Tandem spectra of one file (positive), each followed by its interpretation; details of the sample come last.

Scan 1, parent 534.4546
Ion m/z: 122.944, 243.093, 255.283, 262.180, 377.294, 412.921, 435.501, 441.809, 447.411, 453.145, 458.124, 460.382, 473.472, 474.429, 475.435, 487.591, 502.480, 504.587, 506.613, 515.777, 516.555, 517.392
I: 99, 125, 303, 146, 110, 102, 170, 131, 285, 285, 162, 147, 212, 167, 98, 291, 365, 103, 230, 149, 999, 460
Best ion formula, uncertain: C33H60NO4+. Much of the strong signal is not assigned to this ion. RT = 15.5 min

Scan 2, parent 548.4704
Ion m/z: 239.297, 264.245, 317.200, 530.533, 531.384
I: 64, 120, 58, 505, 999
Best ion formula, uncertain: C34H62NO4+. This scan alone may not settle the call. Much of the strong signal is not assigned to this ion. RT = 15.5 min

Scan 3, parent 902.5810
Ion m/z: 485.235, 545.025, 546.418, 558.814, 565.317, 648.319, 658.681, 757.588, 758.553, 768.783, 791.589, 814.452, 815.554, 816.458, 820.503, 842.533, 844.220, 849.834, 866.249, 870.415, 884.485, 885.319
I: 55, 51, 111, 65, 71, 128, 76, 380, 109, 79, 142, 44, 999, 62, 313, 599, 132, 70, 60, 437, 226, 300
Best ion formula, uncertain: C47H85NO13P+. This scan alone may not settle the call. RT = 15.6 min

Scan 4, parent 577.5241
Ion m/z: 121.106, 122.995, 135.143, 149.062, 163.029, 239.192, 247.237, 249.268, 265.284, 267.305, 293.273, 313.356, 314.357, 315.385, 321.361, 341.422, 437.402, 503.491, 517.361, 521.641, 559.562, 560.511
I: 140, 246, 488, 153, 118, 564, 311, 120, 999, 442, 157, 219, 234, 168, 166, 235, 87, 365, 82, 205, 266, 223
Best ion formula, uncertain: C37H69O4+. This scan alone may not settle the call. Much of the strong signal is not assigned to this ion. RT = 15.6 min

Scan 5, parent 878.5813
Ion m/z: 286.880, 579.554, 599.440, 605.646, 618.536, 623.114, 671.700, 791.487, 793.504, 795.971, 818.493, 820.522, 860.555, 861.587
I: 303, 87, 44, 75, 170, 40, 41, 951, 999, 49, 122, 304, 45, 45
Best ion formula, uncertain: C45H85NO13P+. This scan alone may not settle the call. RT = 15.6 min

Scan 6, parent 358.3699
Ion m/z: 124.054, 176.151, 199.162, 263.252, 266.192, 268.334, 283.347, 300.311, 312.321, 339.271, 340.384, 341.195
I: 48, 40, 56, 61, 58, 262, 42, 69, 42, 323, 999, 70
Best ion formula, uncertain: C22H48NO2+. RT = 15.7 min

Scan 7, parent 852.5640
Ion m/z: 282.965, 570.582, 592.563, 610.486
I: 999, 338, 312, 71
assignment: -, -, -, C32H69NO7P+
Best ion formula, uncertain: C43H83NO13P+. This scan alone may not settle the call. (p = 0.69). RT = 15.7 min

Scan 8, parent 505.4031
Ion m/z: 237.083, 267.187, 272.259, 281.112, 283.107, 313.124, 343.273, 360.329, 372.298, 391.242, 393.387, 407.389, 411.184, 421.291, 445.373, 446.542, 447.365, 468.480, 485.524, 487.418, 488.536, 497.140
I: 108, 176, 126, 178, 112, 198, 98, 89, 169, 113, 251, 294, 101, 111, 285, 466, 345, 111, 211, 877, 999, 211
Best ion formula, uncertain: C30H53N2O4+. This scan alone may not settle the call. Much of the strong signal is not assigned to this ion. RT = 15.8 min

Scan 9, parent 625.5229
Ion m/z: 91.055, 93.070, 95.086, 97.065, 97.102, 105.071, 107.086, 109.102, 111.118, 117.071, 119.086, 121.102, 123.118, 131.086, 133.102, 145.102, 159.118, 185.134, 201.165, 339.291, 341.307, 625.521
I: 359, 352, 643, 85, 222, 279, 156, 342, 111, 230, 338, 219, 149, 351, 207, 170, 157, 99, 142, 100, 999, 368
assignment: C7H7+, C7H9+, C7H11+, C6H9O+, C7H13+, C8H9+, C8H11+, C8H13+, C8H15+, C9H9+, C9H11+, C9H13+, C9H15+, C10H11+, C10H13+, C11H13+, C12H15+, C14H17+, C15H21+, C21H39O3+, C21H41O3+, precursor
Best ion formula, uncertain: C41H69O4+. RT = 15.9 min

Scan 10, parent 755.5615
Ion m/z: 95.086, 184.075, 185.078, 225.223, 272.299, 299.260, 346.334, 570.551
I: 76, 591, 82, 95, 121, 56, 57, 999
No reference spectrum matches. Tentative formulas, best first: C45H75N2O7+, score 0.13. By mass alone: 95.086 C7H11+. RT = 15.9 min

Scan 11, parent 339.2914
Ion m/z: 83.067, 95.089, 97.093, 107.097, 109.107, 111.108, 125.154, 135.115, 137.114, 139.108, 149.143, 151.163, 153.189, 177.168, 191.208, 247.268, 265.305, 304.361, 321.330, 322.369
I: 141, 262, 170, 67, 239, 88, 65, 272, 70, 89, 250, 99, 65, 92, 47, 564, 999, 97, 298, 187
Ion formula C21H39O3+; adduct and structure open. This scan alone may not settle the call. Much of the strong signal is not assigned to this ion. RT = 16.0 min

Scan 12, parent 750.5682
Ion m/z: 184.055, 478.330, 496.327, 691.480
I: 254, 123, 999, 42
Best ion formula, uncertain: C40H81NO9P+. This scan alone may not settle the call. Much of the strong signal is not assigned to this ion. RT = 16.0 min

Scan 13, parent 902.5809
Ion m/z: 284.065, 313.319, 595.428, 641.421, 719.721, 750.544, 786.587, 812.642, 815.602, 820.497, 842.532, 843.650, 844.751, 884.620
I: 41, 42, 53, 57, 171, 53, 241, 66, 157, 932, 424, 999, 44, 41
Best ion formula, uncertain: C47H85NO13P+. This scan alone may not settle the call. RT = 16.0 min

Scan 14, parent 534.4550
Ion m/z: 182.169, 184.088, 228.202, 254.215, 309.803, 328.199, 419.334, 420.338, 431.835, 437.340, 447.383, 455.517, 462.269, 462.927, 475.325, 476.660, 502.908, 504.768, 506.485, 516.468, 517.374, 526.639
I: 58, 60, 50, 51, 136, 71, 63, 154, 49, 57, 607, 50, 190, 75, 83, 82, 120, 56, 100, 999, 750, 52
Best ion formula, uncertain: C33H60NO4+. This scan alone may not settle the call. Much of the strong signal is not assigned to this ion. RT = 16.0 min

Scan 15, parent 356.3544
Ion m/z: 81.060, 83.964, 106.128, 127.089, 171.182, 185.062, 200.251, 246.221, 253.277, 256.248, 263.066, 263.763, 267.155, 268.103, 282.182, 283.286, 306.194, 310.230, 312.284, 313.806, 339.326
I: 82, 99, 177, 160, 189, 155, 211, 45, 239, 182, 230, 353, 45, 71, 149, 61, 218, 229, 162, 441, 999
Ion formula C22H46NO2+; adduct and structure open. Much of the strong signal is not assigned to this ion. RT = 16.1 min

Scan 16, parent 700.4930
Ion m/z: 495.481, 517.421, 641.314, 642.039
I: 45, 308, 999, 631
Best ion formula, uncertain: C36H72NNaO8P+. Much of the strong signal is not assigned to this ion. RT = 16.1 min

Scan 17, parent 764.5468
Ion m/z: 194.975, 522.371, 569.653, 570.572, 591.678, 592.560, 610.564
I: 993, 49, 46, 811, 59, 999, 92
Best ion formula, uncertain: C40H79NO10P+. This scan alone may not settle the call. RT = 16.2 min

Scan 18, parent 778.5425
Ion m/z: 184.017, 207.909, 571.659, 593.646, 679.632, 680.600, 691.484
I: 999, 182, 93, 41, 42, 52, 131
assignment: C7H7NO3P+, -, -, -, -, -, -
Tentatively the lipid PC 36:6 (C44H76NO8P, [M+H]+). This scan alone may not settle the call. (p = 0.69). RT = 16.3 min

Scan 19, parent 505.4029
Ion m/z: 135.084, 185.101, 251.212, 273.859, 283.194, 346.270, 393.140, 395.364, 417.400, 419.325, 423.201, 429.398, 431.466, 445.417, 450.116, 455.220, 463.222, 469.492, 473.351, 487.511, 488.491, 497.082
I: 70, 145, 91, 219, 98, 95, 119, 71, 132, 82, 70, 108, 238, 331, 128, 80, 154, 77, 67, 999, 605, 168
Best ion formula, uncertain: C30H53N2O4+. This scan alone may not settle the call. Much of the strong signal is not assigned to this ion. RT = 16.3 min

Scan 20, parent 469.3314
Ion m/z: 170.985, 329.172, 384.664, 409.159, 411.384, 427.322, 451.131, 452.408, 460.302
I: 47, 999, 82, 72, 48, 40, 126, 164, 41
Best ion formula, uncertain: C28H46NaO4+. This scan alone may not settle the call. RT = 16.4 min

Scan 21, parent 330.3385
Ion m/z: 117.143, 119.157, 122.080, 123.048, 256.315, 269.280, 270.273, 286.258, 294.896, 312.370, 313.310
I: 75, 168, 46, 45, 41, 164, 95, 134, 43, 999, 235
Ion formula C20H44NO2+; adduct and structure open. Much of the strong signal is not assigned to this ion. RT = 16.4 min

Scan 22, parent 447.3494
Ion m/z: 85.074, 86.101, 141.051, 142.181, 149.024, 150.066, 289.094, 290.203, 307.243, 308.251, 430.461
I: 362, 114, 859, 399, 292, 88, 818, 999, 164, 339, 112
Ion formula C28H47O4+; adduct and structure open. This scan alone may not settle the call. Much of the strong signal is not assigned to this ion. RT = 16.5 min

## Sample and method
Organism: Homo sapiens
Mass spectrometer: LTQ Orbitrap Velos
Study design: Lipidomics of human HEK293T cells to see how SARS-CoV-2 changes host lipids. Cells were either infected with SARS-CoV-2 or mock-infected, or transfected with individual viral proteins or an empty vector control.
Strain: HEK293T
Treatment: viral protein ORF3a plasmid
Material: cells
Time: 48 h
Project: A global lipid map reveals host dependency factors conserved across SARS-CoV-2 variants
